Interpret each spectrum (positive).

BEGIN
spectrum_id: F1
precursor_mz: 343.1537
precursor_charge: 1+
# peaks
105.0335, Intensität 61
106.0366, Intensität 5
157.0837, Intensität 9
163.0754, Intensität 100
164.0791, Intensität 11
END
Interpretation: Tentatively Di(propylene glycol) dibenzoate, CC(COCC(C)OC(=O)c1ccccc1)OC(=O)c1ccccc1 (C20H22O5, [M+H]+). (p = 0.61). Retention 0.7 min.
Structure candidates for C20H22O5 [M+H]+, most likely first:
Di(propylene glycol) dibenzoate, CC(COCC(C)OC(=O)c1ccccc1)OC(=O)c1ccccc1 0.61
2-(2-benzoyloxypropoxy)propyl benzoate, CC(COC(=O)c1ccccc1)OCC(C)OC(=O)c1ccccc1 0.11
3-(3-benzoyloxypropoxy)propyl benzoate, O=C(OCCCOCCCOC(=O)c1ccccc1)c1ccccc1 0.10
2-(1-benzoyloxypropan-2-yloxy)propyl benzoate, CC(COC(=O)c1ccccc1)OC(C)COC(=O)c1ccccc1 0.09
something else 0.09
Peak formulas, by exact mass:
105.0335 = C7H5O+
163.0754 = C10H11O2+

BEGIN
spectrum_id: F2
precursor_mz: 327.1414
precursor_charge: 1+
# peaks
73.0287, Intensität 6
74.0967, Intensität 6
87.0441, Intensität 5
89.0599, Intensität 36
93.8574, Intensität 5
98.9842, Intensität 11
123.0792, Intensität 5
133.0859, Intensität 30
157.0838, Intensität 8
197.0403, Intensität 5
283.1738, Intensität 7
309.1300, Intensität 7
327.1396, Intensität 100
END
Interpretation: Tentative composition C14H24NaO7+. The call may need more than this one scan. (p = 0.60). Retention 0.7 min.
Peak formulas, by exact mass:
73.0287 = C3H5O2+
87.0441 = C4H7O2+
89.0599 = C4H9O2+
133.0859 = C6H13O3+
157.0838 = C6H14NaO3+
309.1300 = C14H22NaO6+ (H2O lost)
327.1396 = C14H24NaO7+ (precursor)

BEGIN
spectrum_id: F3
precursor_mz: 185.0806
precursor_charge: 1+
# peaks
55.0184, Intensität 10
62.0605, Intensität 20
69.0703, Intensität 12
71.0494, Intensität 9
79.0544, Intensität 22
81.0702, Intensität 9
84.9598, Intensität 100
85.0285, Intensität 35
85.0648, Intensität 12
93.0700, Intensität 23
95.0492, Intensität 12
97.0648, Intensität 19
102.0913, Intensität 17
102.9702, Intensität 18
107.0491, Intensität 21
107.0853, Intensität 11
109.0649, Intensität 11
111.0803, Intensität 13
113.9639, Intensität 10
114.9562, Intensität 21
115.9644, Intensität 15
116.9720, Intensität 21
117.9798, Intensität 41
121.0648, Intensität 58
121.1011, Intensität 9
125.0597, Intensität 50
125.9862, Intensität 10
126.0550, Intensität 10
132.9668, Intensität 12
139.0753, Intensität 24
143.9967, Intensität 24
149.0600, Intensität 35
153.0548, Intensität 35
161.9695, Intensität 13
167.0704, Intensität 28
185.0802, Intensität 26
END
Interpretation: Ion C9H13O4+, likely [M+H]+ of C9H12O4; structure open. (p = 0.78). Retention 0.7 min.
Peak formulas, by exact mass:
55.0184 = C3H3O+
69.0703 = C5H9+
71.0494 = C4H7O+
79.0544 = C6H7+
81.0702 = C6H9+
85.0285 = C4H5O2+
85.0648 = C5H9O+
93.0700 = C7H9+ (C2H4O4 lost)
95.0492 = C6H7O+ (C3H6O3 lost)
97.0648 = C6H9O+ (C3H4O3 lost)
107.0491 = C7H7O+ (C2H6O3 lost)
107.0853 = C8H11+ (CH2O4 lost)
109.0649 = C7H9O+ (C2H4O3 lost)
111.0803 = C7H11O+ (C2H2O3 lost)
121.0648 = C8H9O+ (CH2O2 + H2O lost)
125.0597 = C7H9O2+ (C2H4O2 lost)
139.0753 = C8H11O2+ (CH2O2 lost)
149.0600 = C9H9O2+ (2 H2O lost)
153.0548 = C8H9O3+ (CH4O lost)
167.0704 = C9H11O3+ (H2O lost)
185.0802 = C9H13O4+ (precursor)

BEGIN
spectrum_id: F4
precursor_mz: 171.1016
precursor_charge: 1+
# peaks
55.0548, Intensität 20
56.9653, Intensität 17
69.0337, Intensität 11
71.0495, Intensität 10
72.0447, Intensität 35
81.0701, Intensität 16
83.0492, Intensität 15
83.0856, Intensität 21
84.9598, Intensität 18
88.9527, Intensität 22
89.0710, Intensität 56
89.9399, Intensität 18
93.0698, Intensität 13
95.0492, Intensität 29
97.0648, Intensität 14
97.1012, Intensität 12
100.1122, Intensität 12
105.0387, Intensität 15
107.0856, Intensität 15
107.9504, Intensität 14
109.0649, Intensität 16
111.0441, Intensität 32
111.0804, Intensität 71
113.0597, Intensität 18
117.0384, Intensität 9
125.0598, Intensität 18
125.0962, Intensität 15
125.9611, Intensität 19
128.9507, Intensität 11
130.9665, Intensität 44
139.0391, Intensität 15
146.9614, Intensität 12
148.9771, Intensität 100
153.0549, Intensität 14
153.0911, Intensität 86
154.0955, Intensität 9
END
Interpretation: Ion C9H15O3+, likely [M+H]+ of C9H14O3; structure open. (p = 0.98). Retention 0.7 min.
Peak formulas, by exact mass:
55.0548 = C4H7+
69.0337 = C4H5O+
71.0495 = C4H7O+
81.0701 = C6H9+ (C3H6O3 lost)
83.0492 = C5H7O+ (C4H8O2 lost)
83.0856 = C6H11+ (C3H4O3 lost)
93.0698 = C7H9+ (C2H6O3 lost)
95.0492 = C6H7O+ (C3H8O2 lost)
97.0648 = C6H9O+ (C3H6O2 lost)
97.1012 = C7H13+ (C2H2O3 lost)
107.0856 = C8H11+ (CH2O2 + H2O lost)
109.0649 = C7H9O+ (C2H6O2 lost)
111.0441 = C6H7O2+ (C3H8O lost)
111.0804 = C7H11O+ (C2H4O2 lost)
113.0597 = C6H9O2+ (C3H6O lost)
125.0598 = C7H9O2+ (C2H6O lost)
125.0962 = C8H13O+ (CH2O2 lost)
153.0911 = C9H13O2+ (H2O lost)

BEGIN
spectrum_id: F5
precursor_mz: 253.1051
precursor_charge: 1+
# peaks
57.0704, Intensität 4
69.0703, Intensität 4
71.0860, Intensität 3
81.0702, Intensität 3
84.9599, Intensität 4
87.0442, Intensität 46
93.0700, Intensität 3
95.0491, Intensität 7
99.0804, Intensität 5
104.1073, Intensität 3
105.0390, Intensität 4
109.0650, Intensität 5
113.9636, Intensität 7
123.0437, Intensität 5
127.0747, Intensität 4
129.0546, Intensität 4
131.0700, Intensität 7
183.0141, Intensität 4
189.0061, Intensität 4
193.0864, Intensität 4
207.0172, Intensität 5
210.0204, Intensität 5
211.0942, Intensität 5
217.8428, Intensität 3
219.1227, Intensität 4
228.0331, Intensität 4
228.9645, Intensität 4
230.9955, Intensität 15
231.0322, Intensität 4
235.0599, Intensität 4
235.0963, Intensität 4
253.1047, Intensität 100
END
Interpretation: Tentative composition C11H18NaO5+. A better scan would help confirm this. (p = 0.73). Retention 0.7 min.
Peak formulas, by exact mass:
57.0704 = C4H9+
69.0703 = C5H9+
71.0860 = C5H11+
81.0702 = C6H9+
87.0442 = C4H7O2+
93.0700 = C7H9+
95.0491 = C6H7O+
99.0804 = C6H11O+
109.0650 = C7H9O+
123.0437 = C7H7O2+
127.0747 = C7H11O2+
129.0546 = C6H9O3+
131.0700 = C6H11O3+
193.0864 = C11H13O3+ (H5NaO2 lost)
211.0942 = C9H16NaO4+ (C2H2O lost)
253.1047 = C11H18NaO5+ (precursor)

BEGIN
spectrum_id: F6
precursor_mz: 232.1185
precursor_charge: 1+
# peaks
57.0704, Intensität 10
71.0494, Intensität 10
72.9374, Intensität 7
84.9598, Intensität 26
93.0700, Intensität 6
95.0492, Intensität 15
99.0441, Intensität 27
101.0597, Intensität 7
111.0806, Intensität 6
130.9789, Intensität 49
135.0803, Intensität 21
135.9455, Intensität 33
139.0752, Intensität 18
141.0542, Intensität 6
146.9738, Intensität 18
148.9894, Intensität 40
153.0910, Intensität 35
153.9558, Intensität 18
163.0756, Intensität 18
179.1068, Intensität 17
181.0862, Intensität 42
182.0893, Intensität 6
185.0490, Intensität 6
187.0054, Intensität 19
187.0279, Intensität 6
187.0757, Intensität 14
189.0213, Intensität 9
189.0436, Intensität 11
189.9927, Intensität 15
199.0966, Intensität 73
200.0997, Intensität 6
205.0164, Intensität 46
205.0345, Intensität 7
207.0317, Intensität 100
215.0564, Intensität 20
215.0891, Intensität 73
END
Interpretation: Tentative composition C10H18NO5+. A better scan would help confirm this. Much of the strong signal is not assigned to this ion. Retention 0.7 min.

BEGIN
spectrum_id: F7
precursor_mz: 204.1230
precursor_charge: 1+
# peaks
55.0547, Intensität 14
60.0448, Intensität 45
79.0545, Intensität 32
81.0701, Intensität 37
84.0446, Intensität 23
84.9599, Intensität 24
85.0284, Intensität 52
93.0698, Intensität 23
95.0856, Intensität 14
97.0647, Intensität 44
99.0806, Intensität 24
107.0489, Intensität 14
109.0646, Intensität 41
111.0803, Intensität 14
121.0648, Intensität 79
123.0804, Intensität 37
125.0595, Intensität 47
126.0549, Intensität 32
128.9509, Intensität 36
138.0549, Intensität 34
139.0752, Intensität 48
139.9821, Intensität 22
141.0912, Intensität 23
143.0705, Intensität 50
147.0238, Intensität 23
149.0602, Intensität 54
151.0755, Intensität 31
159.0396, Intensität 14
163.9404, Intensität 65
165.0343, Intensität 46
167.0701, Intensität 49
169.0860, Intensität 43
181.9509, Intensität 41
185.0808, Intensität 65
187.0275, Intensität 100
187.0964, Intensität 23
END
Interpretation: The ion is C9H18NO4+. (p = 0.94). Retention 0.7 min.
Peak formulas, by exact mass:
55.0547 = C4H7+
79.0545 = C6H7+
81.0701 = C6H9+
85.0284 = C4H5O2+
93.0698 = C7H9+
95.0856 = C7H11+
97.0647 = C6H9O+
99.0806 = C6H11O+
107.0489 = C7H7O+ (C2H11NO3 lost)
109.0646 = C7H9O+ (C2H9NO3 lost)
111.0803 = C7H11O+ (C2H7NO3 lost)
121.0648 = C8H9O+ (CH9NO3 lost)
123.0804 = C8H11O+ (CH7NO3 lost)
125.0595 = C7H9O2+ (C2H9NO2 lost)
139.0752 = C8H11O2+ (CH7NO2 lost)
141.0912 = C8H13O2+ (CH5NO2 lost)
143.0705 = C7H11O3+ (C2H7NO lost)
151.0755 = C9H11O2+ (2 H2O + NH3 lost)
169.0860 = C9H13O3+ (H2O + NH3 lost)
187.0964 = C9H15O4+ (NH3 lost)

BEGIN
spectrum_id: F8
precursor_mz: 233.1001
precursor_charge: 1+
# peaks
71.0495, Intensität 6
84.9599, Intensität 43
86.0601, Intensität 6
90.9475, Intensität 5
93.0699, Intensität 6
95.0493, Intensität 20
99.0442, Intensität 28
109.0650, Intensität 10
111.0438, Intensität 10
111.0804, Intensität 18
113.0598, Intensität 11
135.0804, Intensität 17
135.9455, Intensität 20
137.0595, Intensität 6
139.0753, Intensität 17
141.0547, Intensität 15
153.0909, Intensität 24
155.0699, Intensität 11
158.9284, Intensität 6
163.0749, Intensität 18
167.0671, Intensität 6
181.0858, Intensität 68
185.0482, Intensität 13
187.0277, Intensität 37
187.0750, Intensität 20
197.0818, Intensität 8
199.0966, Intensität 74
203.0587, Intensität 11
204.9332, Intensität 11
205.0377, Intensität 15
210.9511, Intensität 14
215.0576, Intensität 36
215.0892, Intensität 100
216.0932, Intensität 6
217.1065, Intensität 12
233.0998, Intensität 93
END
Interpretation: The ion is C8H18NaO6+. A better scan would help confirm this. Much of the strong signal is not assigned to this ion. Retention 0.7 min.

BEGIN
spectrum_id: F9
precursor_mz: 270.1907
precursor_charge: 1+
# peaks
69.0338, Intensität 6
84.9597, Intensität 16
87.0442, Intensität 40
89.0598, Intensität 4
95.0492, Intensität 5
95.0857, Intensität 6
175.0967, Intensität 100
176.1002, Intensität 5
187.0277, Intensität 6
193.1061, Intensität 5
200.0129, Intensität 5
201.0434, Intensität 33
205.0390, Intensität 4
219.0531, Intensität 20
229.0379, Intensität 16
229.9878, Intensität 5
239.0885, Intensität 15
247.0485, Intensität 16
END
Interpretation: Tentative composition C11H28NO6+. (p = 0.51). Retention 0.7 min.
Peak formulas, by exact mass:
69.0338 = C4H5O+
87.0442 = C4H7O2+
89.0598 = C4H9O2+
95.0492 = C6H7O+
95.0857 = C7H11+
175.0967 = C8H15O4+ (C3H13NO2 lost)
193.1061 = C8H17O5+ (C3H11NO lost)

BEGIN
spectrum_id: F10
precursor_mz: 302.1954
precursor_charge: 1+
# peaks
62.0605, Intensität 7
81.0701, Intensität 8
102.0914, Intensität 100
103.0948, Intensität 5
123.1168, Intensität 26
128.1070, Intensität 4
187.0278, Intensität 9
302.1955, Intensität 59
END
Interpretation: Tentatively CC1(C)CC(OC(=O)CCC(=O)O)CC(C)(C)N1CCO (C15H27NO5, [M+H]+). (p = 0.65). Retention 0.7 min.
Structure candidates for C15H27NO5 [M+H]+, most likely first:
CC1(C)CC(OC(=O)CCC(=O)O)CC(C)(C)N1CCO 0.65
CC1(C)CC(O)CC(C)(C)N1CCOC(=O)CCC(=O)O 0.05
CCON1C(C)(C)CC(OC(=O)CCC(=O)O)CC1(C)C 0.04
CC(O)N1C(C)(C)CC(OC(=O)CCC(=O)O)CC1(C)C 0.03
something else 0.23
Peak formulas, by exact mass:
62.0605 = C2H8NO+
81.0701 = C6H9+
102.0914 = C5H12NO+
123.1168 = C9H15+
128.1070 = C7H14NO+
302.1955 = C15H28NO5+ (precursor)

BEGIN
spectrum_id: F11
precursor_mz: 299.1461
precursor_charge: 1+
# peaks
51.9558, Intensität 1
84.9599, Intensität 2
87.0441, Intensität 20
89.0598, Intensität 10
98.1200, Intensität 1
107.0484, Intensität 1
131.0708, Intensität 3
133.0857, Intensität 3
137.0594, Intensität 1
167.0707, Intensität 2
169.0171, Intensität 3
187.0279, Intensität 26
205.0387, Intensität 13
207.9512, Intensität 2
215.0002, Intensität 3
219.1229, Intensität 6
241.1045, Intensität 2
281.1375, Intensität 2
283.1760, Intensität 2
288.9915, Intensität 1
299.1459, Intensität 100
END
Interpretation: Tentative composition C13H24NaO6+. A better scan would help confirm this. Retention 0.7 min.

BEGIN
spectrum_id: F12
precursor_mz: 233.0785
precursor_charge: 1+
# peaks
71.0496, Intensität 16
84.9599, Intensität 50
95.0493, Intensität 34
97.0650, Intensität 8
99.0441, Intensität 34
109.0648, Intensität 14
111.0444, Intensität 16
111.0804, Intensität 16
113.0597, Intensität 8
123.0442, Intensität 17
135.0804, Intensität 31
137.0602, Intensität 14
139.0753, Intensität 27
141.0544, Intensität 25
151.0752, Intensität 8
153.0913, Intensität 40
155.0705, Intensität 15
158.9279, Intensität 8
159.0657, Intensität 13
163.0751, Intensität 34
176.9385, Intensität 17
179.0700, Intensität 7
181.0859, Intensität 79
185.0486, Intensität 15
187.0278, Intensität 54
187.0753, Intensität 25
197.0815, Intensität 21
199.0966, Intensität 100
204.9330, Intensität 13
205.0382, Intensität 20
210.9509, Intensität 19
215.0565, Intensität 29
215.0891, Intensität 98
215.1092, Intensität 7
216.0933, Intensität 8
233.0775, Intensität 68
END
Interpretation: Tentative composition C11H14NaO4+. This ion alone may not settle the call. (p = 0.89). Retention 0.7 min.
Peak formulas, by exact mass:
71.0496 = C4H7O+
95.0493 = C6H7O+
97.0650 = C6H9O+
99.0441 = C5H7O2+
109.0648 = C7H9O+
111.0444 = C6H7O2+
111.0804 = C7H11O+
113.0597 = C6H9O2+
123.0442 = C7H7O2+
135.0804 = C9H11O+ (C2H3NaO3 lost)
137.0602 = C8H9O2+ (C3H5NaO2 lost)
139.0753 = C8H11O2+ (C3H3NaO2 lost)
141.0544 = C7H9O3+ (C4H5NaO lost)
151.0752 = C9H11O2+ (C2H3NaO2 lost)
153.0913 = C9H13O2+ (C2HNaO2 lost)
155.0705 = C8H11O3+ (C3H3NaO lost)
159.0657 = C7H11O4+ (C4H3Na lost)
163.0751 = C10H11O2+ (CH3NaO2 lost)
179.0700 = C10H11O3+ (CH3NaO lost)
181.0859 = C10H13O3+ (CHNaO lost)
197.0815 = C10H13O4+ (CHNa lost)
233.0775 = C11H14NaO4+ (precursor)

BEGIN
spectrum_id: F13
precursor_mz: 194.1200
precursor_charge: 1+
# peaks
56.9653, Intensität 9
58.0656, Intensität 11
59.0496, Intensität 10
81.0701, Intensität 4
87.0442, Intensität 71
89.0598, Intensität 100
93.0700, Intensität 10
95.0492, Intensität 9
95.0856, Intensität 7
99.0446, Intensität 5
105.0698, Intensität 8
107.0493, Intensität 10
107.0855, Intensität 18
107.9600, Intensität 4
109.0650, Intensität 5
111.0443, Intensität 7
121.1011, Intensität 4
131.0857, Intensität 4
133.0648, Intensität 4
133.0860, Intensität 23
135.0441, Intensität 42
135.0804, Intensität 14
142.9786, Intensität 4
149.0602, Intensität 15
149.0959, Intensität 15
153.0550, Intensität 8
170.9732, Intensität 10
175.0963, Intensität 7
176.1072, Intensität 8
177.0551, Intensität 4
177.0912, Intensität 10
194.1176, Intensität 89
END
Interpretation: Ion C11H16NO2+, likely [M+H]+ of C11H15NO2; structure open. (p = 0.85). Retention 0.8 min.
Peak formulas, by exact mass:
58.0656 = C3H8N+
59.0496 = C3H7O+
81.0701 = C6H9+
87.0442 = C4H7O2+
93.0700 = C7H9+
95.0492 = C6H7O+ (C5H9NO lost)
95.0856 = C7H11+ (C4H5NO2 lost)
99.0446 = C5H7O2+ (C6H9N lost)
105.0698 = C8H9+ (C3H7NO2 lost)
107.0493 = C7H7O+ (C4H9NO lost)
107.0855 = C8H11+ (C3H5NO2 lost)
109.0650 = C7H9O+ (C4H7NO lost)
111.0443 = C6H7O2+ (C5H9N lost)
121.1011 = C9H13+ (C2H3NO2 lost)
131.0857 = C10H11+ (CH5NO2 lost)
133.0648 = C9H9O+ (C2H7NO lost)
135.0441 = C8H7O2+ (C3H9N lost)
135.0804 = C9H11O+ (C2H5NO lost)
149.0602 = C9H9O2+ (C2H7N lost)
149.0959 = C10H13O+ (CH3NO lost)
176.1072 = C11H14NO+ (H2O lost)
177.0912 = C11H13O2+ (NH3 lost)
194.1176 = C11H16NO2+ (precursor)

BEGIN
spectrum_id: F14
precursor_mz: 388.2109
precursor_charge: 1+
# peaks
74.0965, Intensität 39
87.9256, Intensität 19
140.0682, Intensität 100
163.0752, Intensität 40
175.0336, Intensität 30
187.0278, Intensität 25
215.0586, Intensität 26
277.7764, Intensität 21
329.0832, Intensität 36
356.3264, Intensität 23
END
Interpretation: Tentative composition C22H30NO5+. A better scan would help confirm this. Much of the strong signal is not assigned to this ion. Retention 0.8 min.

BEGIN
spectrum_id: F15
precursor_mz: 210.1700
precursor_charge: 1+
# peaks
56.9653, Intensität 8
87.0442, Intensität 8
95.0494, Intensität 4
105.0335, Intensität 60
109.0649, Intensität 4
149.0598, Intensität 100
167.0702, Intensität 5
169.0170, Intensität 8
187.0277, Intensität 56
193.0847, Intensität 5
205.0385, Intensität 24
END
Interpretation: Tentative composition C9H24NO4+. The call may need more than this one scan. Much of the strong signal is not assigned to this ion. Retention 0.8 min.

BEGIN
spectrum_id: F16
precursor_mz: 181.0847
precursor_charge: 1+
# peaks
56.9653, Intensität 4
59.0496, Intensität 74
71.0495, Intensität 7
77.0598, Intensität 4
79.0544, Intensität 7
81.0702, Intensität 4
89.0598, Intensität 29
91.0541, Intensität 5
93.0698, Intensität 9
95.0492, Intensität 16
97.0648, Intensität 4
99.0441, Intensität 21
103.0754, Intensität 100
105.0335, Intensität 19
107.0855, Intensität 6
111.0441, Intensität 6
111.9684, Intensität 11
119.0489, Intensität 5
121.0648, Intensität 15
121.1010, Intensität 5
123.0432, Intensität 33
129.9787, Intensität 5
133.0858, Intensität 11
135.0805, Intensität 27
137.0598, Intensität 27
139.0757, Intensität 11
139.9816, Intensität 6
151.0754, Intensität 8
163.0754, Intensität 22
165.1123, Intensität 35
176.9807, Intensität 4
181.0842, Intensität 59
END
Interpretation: Neutral losses: C2H4O2 to 121.0648. Small ions: 139.0757 C8H11O2+, 135.0805 C9H11O+, 133.0858 C6H13O3+, 121.0648 C8H9O+, 111.0441 C6H7O2+, 107.0855 C8H11+, 103.0754 C5H11O2+, 99.0441 C5H7O2+, 95.0492 C6H7O+, 93.0698 C7H9+, 91.0541 C7H7+, 89.0598 C4H9O2+, 79.0544 C6H7+, 71.0495 C4H7O+, 59.0496 C3H7O+. Retention 0.8 min.

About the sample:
Species: Homo sapiens
MS platform: Q Exactive
Study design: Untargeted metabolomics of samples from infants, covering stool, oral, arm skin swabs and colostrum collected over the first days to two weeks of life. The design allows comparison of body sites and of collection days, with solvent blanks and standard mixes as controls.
This injection: material: arm skin swab; extract: ethanol-water (9:1); method: C18 reverse phase, positive ESI, Q Exactive; time: day 3
